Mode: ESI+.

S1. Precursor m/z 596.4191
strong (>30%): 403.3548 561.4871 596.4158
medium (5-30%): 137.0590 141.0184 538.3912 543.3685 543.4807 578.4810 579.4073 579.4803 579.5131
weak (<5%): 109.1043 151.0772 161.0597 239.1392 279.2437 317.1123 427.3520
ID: Likely formula C33H54O8 ([M+NH4]+, ion C33H58NO8+). Retention 171 s.

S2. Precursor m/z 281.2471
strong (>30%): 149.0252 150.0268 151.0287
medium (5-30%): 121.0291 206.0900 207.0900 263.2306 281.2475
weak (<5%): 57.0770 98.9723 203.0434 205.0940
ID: Ion formula probably C18H33O2+. This ion alone may not settle the call. Some main peaks are unassigned, so the spectrum may be mixed. Retention 173 s.

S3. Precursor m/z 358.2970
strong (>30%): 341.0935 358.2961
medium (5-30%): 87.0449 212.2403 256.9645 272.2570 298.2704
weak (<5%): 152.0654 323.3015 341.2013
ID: Ion formula probably C20H40NO4+. This scan alone may not settle the call. Retention 173 s.

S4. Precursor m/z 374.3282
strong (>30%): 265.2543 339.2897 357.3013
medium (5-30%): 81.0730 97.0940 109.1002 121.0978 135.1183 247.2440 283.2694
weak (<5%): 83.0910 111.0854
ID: Ion formula probably C21H44NO4+. This ion alone may not settle the call. Retention 173 s.
Annotated peaks: 357.3013 C21H41O4+; 339.2897 C21H39O3+

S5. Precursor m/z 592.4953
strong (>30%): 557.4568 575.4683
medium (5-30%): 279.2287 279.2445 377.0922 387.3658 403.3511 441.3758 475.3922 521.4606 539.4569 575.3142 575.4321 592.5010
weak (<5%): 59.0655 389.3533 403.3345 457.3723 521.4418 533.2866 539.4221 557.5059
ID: Neutral losses: NH3 to 575.4683, H2O + NH3 to 557.4568. Retention 177 s.

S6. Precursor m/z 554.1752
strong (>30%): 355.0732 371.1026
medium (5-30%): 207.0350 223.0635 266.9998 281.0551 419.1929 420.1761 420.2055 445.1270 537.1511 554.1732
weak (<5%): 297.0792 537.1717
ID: Ranked ion formulas (unconfirmed): C25H29N3NaO10+ (95% of fragment height); C31H28N3O5S+ (95% of fragment height). Retention 179 s.

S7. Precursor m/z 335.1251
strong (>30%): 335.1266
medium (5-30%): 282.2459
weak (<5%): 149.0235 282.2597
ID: The ion is C19H20NaO4+. This ion alone may not settle the call. Retention 180 s.

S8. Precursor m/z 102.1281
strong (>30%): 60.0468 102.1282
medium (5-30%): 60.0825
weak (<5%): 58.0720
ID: Ion formula probably C6H16N+. Retention 183 s.

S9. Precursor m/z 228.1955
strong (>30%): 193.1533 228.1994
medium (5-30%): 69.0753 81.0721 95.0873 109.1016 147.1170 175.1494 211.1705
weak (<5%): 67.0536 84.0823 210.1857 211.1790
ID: Small ions: 109.1016 C8H13+, 67.0536 C5H7+. Retention 183 s.

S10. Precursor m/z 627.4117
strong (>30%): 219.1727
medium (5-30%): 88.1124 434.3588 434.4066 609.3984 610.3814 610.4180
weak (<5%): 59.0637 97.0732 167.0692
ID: Ranked ion formulas (unconfirmed): C33H56N4NaO6+ (83% of fragment height). Neutral losses: H2O to 609.3984. Small ions: 88.1124 C5H14N+. Retention 185 s.

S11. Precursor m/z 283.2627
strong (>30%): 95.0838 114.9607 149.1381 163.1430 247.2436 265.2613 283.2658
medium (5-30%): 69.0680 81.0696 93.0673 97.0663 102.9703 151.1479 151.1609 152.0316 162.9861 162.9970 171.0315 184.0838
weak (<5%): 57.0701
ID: Small ions: 151.1479 C11H19+, 81.0696 C6H9+, 57.0701 C4H9+. Retention 186 s.

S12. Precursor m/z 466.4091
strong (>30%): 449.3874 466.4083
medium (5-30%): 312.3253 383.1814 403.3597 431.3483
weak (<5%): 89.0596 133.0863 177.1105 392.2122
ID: Ion formula probably C25H56NO6+. This scan alone may not settle the call. Retention 187 s.

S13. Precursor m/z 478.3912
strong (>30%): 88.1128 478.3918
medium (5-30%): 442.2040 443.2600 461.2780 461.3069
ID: The ion is C29H52NO4+. This scan alone may not settle the call. Retention 187 s.

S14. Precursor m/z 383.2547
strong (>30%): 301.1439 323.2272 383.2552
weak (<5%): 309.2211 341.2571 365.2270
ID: Ion formula probably C20H40KO4+. This ion alone may not settle the call. Retention 188 s.

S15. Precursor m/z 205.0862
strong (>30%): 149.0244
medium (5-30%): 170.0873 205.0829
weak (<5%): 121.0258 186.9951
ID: Ion formula probably C12H13O3+. Retention 191 s.

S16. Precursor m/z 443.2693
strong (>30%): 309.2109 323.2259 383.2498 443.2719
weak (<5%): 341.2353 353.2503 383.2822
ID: Ranked ion formulas (unconfirmed): C21H39N4O4S+ (96% of fragment height). Neutral losses: C2H4O2 to 383.2498. Retention 191 s.

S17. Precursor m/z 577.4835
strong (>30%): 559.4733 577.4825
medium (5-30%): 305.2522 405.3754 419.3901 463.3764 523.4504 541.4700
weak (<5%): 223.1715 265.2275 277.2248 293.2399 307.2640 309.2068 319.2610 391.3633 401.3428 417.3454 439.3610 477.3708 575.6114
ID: Ion formula probably C36H65O5+. The call may need more than this one scan. Retention 192 s.
Annotated peaks: 577.4825 precursor; 559.4733 C36H63O4+; 523.4504 C36H59O2+; 463.3764 C29H51O4+; 419.3901 C28H51O2+

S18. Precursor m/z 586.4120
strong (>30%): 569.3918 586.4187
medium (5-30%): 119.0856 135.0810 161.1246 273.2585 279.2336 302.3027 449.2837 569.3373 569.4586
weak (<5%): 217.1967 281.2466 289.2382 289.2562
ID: Small ions: 135.0810 C9H11O+, 119.0856 C9H11+. Retention 194 s.

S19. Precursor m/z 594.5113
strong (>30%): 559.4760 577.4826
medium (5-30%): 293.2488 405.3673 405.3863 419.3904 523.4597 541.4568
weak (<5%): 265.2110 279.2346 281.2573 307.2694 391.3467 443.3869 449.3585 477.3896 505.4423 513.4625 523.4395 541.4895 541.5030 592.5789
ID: Neutral losses: NH3 to 577.4826, H2O + NH3 to 559.4760. Retention 194 s.

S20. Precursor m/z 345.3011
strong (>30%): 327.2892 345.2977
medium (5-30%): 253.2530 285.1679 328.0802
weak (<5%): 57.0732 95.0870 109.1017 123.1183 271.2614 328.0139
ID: Likely formula C20H40O4 ([M+H]+, ion C20H41O4+). This scan alone may not settle the call. Retention 196 s.
Annotated peaks: 345.2977 precursor; 327.2892 C20H39O3+; 253.2530 C17H33O+

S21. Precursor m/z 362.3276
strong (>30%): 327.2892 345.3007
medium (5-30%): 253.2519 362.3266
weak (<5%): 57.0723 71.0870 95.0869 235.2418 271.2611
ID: Likely the lipid MG 17:0 (C20H40O4, [M+NH4]+). Retention 197 s.
Annotated peaks: 362.3266 precursor; 345.3007 C20H41O4+; 327.2892 C20H39O3+; 253.2519 C17H33O+

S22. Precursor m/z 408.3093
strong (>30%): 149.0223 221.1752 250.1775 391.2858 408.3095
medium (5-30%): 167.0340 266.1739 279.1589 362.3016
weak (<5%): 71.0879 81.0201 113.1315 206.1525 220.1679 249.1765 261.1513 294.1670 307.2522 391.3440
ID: Likely formula C24H38O4 ([M+NH4]+, ion C24H42NO4+). Likely class: Benzene and substituted derivatives. Retention 198 s.
Possible structures for C24H38O4 [M+NH4]+ (probability): Bis(2-ethylhexyl) terephthalate, CCCCC(CC)COC(=O)c1ccc(C(=O)OCC(CC)CCCC)cc1, p=0.30; bis(2-ethylhexyl) benzene-1,3-dicarboxylate, CCCCC(CC)COC(=O)c1cccc(C(=O)OCC(CC)CCCC)c1, p=0.09; dioctyl benzene-1,4-dicarboxylate, CCCCCCCCOC(=O)c1ccc(C(=O)OCCCCCCCC)cc1, p=0.06; bis(6-methylheptyl) benzene-1,3-dicarboxylate, CC(C)CCCCCOC(=O)c1cccc(C(=O)OCCCCCC(C)C)c1, p=0.04; dioctyl benzene-1,3-dicarboxylate, CCCCCCCCOC(=O)c1cccc(C(=O)OCCCCCCCC)c1, p=0.04; other, p=0.47
Annotated peaks: 408.3095 precursor; 391.2858 C24H39O4+; 279.1589 C16H23O4+; 266.1739 C15H24NO3+; 221.1752 C11H25O4+; 167.0340 C8H7O4+

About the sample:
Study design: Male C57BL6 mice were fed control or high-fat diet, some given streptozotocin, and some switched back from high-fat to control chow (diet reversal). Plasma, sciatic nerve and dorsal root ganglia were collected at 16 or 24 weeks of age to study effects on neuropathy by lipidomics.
Run type: pooled QC
Title: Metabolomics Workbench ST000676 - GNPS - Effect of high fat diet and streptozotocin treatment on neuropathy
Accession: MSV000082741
